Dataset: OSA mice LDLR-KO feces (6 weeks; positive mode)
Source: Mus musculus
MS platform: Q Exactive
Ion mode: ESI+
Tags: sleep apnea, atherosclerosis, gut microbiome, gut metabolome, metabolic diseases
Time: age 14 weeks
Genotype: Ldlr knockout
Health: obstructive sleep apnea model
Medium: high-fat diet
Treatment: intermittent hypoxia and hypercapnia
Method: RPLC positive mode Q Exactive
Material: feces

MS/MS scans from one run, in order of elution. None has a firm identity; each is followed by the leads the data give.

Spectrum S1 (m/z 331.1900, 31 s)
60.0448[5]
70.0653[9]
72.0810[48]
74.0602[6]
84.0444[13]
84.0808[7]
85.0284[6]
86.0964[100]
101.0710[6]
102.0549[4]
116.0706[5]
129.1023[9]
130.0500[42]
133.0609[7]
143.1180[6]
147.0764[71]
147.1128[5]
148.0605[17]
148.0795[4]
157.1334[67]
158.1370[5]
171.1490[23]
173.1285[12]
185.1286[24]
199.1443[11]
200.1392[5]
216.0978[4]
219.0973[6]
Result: Small ions: 130.0500 C5H8NO3+, 86.0964 C5H12N+, 72.0810 C4H10N+. No formula scored well. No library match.

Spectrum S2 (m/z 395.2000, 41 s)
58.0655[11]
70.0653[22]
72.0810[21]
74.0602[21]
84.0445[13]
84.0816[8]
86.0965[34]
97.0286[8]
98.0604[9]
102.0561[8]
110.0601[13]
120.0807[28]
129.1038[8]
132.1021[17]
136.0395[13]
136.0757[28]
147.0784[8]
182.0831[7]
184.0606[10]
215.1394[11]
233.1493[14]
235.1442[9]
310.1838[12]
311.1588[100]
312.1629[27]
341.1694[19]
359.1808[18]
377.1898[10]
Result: Losses from the precursor: 2 H2O to 359.1808, 3 H2O to 341.1694, C6H10O5 to 233.1493. Fragments: 311.1588 C15H23N2O5+, 136.0757 C8H10NO+, 120.0807 C8H10N+, 86.0965 C5H12N+. Likely formula C16H30N2O9 ([M+H]+, ion C16H31N2O9+). Confidence 0.73.

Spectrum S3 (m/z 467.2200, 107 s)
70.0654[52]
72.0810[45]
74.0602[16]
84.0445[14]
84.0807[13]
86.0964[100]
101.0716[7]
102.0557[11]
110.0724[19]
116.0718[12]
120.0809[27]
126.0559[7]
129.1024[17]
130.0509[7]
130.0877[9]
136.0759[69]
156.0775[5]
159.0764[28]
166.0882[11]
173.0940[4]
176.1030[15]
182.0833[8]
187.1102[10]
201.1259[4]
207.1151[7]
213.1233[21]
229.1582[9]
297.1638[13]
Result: Small ions: 86.0964 C5H12N+, 72.0810 C4H10N+, 70.0654 C4H8N+. No formula scored well. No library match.

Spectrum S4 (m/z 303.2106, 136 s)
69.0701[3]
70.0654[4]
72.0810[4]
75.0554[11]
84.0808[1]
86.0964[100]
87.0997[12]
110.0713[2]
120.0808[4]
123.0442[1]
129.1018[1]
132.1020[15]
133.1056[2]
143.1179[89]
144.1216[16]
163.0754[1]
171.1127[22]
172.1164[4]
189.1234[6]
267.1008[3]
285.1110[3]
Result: Tentative composition C14H28N3O4+. The selected precursor is its M+1 isotope peak. Confidence 0.68.

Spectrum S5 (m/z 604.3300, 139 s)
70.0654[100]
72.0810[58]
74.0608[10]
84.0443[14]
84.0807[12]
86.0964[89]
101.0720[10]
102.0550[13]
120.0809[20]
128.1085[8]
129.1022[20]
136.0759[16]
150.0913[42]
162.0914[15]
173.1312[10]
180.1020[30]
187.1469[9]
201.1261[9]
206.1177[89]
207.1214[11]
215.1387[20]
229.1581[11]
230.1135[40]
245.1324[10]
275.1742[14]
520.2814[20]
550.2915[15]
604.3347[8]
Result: Small ions: 86.0964 C5H12N+, 72.0810 C4H10N+, 70.0654 C4H8N+. No formula scored well. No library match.

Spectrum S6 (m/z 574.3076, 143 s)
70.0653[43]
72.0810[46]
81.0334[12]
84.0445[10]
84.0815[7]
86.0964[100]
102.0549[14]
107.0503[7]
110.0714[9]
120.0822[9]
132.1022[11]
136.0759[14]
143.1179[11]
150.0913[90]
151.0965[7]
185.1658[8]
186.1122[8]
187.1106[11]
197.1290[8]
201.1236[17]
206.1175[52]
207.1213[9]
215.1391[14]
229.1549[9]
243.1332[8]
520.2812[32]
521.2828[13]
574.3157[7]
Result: Small ions: 86.0964 C5H12N+, 72.0810 C4H10N+, 70.0653 C4H8N+. No formula scored well. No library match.

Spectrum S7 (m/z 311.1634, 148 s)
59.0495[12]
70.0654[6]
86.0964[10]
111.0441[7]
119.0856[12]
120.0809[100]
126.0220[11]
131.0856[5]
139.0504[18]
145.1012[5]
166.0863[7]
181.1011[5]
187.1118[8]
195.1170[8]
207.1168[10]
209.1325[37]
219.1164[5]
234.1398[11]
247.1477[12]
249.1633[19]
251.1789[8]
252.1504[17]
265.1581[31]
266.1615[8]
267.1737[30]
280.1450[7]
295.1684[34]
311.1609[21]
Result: Losses from the precursor: CO2 to 267.1737, CH2O2 to 265.1581, CH2O2 + H2O to 247.1477. Small ions: 120.0809 C8H10N+, 119.0856 C9H11+, 59.0495 C3H7O+. No formula scored well. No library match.

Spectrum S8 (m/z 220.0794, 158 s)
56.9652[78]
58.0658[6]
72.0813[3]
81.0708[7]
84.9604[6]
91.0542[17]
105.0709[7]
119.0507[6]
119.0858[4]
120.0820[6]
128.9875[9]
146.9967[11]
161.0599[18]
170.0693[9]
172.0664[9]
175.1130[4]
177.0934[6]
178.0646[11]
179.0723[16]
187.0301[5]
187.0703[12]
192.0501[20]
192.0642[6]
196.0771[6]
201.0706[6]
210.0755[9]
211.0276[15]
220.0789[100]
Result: Small ions: 105.0709 C8H9+, 91.0542 C7H7+, 81.0708 C6H9+. No formula scored well. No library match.

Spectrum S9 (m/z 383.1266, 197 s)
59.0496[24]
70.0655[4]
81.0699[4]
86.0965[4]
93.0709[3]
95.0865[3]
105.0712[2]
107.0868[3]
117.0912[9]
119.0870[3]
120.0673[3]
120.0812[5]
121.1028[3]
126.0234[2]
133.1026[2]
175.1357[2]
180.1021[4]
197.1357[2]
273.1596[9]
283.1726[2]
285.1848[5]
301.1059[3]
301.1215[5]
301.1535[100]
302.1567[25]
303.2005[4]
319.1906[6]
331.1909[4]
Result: Small ions: 120.0812 C8H10N+, 59.0496 C3H7O+. Ranked ion formulas (unconfirmed): C17H23N2O6S+ 0.12. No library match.

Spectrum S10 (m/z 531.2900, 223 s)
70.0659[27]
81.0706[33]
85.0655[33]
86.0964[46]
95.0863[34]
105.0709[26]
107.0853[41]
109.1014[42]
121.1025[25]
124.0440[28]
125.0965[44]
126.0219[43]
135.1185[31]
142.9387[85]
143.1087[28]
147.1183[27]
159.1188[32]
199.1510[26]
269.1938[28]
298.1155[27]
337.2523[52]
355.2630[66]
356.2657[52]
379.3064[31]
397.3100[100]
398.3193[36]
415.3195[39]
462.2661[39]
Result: Small ions: 109.1014 C8H13+, 107.0853 C8H11+, 86.0964 C5H12N+. No formula scored well. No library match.

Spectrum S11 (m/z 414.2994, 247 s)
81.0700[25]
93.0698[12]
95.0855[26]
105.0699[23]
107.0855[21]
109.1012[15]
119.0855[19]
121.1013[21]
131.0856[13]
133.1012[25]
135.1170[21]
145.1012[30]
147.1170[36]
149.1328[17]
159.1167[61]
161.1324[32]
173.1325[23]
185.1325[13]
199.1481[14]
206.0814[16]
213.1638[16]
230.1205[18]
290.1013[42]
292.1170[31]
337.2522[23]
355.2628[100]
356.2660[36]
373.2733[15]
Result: Main product ions: 355.2628 C24H35O2+, 161.1324 C12H17+, 159.1167 C12H15+, 147.1170 C11H15+, 145.1012 C11H13+, 95.0855 C7H11+. Tentatively Glycoursodeoxycholic acid, CC(CCC(=O)NCC(=O)O)C1CCC2C3C(O)CC4CC(O)CCC4(C)C3CCC12C or a related isomer (C26H43NO5, [M+H-2H2O]+). Class: Steroids and steroid derivatives. Confidence 0.68.
Chance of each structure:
- Glycoursodeoxycholic acid, CC(CCC(=O)NCC(=O)O)C1CCC2C3C(O)CC4CC(O)CCC4(C)C3CCC12C as [M+H-2H2O]+ 0.20
- Glycohyodeoxycholic acid, CC(CCC(=O)NCC(=O)O)C1CCC2C3CC(O)C4CC(O)CCC4(C)C3CCC12C as [M+H-2H2O]+ 0.08
- CC(CCC(=O)O)C1CCC2C3C(O)CC4CC(OC(=O)CN)CCC4(C)C3CCC12C as [M+H-2H2O]+ 0.07
- CC(CCC(=O)NCC(=O)O)C1CCC2C3CC=C4CC(O)CCC4(C)C3CCC12C as [M+H-H2O]+ 0.04
- not listed 0.61

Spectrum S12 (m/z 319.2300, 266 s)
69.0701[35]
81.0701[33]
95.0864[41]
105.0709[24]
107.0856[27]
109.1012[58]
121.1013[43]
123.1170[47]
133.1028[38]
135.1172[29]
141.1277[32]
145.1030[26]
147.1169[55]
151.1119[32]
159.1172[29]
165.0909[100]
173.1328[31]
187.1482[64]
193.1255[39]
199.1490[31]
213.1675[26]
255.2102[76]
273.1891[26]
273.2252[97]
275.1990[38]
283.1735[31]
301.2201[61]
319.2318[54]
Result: Losses from the precursor: H2O to 301.2201, CH2O2 to 273.2252, C2H6O to 273.1891. Small ions: 109.1012 C8H13+, 95.0864 C7H11+, 69.0701 C5H9+. No formula scored well. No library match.

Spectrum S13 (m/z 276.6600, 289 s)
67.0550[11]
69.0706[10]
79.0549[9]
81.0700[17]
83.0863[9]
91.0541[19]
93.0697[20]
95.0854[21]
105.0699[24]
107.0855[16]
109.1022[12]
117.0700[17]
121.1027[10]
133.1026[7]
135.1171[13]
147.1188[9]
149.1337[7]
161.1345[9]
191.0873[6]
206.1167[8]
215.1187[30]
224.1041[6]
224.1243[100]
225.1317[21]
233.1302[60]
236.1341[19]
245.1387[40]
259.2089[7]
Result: Small ions: 69.0706 C5H9+, 67.0550 C5H7+. No formula scored well. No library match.

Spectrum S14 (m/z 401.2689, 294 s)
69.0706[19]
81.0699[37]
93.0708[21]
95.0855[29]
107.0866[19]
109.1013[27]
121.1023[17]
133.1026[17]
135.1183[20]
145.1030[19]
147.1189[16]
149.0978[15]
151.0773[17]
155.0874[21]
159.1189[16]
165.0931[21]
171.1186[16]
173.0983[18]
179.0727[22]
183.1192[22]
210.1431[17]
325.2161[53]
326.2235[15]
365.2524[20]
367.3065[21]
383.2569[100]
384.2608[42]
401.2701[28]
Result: Losses from the precursor: H2O to 383.2569. Composition C25H37O4+; not identified further. A better scan would help confirm this.

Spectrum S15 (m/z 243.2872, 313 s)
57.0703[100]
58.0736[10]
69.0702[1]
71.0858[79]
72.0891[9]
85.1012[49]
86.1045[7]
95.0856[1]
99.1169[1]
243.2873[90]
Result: Tentative composition C16H36N+. The selected precursor is its M+1 isotope peak. Confidence 0.84.
